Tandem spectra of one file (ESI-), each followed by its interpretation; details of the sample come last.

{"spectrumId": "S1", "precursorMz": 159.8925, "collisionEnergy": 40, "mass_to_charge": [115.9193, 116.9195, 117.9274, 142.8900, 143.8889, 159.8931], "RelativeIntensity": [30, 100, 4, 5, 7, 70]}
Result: Reads as inorganic or metal-containing ion. (p = 0.80). Eluted at 495 s.

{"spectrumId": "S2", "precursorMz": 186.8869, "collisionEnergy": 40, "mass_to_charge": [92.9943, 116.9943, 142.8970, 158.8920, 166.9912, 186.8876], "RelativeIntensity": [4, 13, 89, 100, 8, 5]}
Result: Reads as inorganic or metal-containing ion. (p = 0.80). Eluted at 495 s.

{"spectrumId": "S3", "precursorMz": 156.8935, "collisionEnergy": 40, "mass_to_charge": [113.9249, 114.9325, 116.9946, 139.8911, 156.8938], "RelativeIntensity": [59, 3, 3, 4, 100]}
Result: Reads as inorganic or metal-containing ion. (p = 0.80). Eluted at 497 s.

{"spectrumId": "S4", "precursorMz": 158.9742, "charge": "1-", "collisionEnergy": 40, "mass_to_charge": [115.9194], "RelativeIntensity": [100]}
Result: Reads as inorganic or metal-containing ion. (p = 0.80). Eluted at 499 s.

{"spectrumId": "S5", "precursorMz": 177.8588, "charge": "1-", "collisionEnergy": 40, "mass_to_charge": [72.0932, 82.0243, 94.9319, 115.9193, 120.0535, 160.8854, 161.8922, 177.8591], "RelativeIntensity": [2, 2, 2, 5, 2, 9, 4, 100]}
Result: Reads as inorganic or metal-containing ion. This scan alone may not settle the call. (p = 0.78). Eluted at 501 s.

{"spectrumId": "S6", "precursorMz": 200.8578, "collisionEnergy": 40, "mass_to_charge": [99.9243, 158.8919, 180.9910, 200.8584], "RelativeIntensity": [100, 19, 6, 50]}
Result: Reads as inorganic or metal-containing ion. (p = 0.80). Eluted at 512 s.

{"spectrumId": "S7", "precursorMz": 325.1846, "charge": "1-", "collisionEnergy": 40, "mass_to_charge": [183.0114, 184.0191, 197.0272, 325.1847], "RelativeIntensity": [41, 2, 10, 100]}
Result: Tentatively 4-dodecan-6-ylbenzenesulfonic acid, CCCCCCC(CCCCC)c1ccc(S(=O)(=O)O)cc1 or a related isomer (C18H30O3S, [M-H]-). Likely class: Benzene and substituted derivatives. (p = 0.52). Eluted at 519 s.
Assigned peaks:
- 183.0114 = C8H7O3S-
- 197.0272 = C9H9O3S-
- 325.1847 = C18H29O3S- precursor
Possible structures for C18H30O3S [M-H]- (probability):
- 0.30 4-dodecan-3-ylbenzenesulfonic acid, CCCCCCCCCC(CC)c1ccc(S(=O)(=O)O)cc1
- 0.09 4-dodecan-2-ylbenzenesulfonic acid, CCCCCCCCCCC(C)c1ccc(S(=O)(=O)O)cc1
- 0.03 4-dodecan-6-ylbenzenesulfonic acid, CCCCCCC(CCCCC)c1ccc(S(=O)(=O)O)cc1
- 0.03 4-(4,6,8-trimethylnonan-3-yl)benzenesulfonic acid, CCC(c1ccc(S(=O)(=O)O)cc1)C(C)CC(C)CC(C)C
- 0.55 not listed

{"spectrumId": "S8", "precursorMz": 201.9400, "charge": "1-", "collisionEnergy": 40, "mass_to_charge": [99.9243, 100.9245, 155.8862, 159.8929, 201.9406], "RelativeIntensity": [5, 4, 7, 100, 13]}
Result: Reads as inorganic or metal-containing ion. (p = 0.80). Eluted at 522 s.

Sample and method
Species: Mus musculus
MS platform: Thermo Q Exactive Plus Orbitrap
Study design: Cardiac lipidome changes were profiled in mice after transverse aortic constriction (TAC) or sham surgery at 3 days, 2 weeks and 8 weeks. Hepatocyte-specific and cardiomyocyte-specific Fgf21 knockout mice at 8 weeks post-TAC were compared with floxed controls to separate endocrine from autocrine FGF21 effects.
Method: negative ion mode, reversed phase C18
Time: 8 weeks post-surgery
Genotype: Fgf21 floxed control (wild type)
Material: heart
Treatment: transverse aortic constriction
Data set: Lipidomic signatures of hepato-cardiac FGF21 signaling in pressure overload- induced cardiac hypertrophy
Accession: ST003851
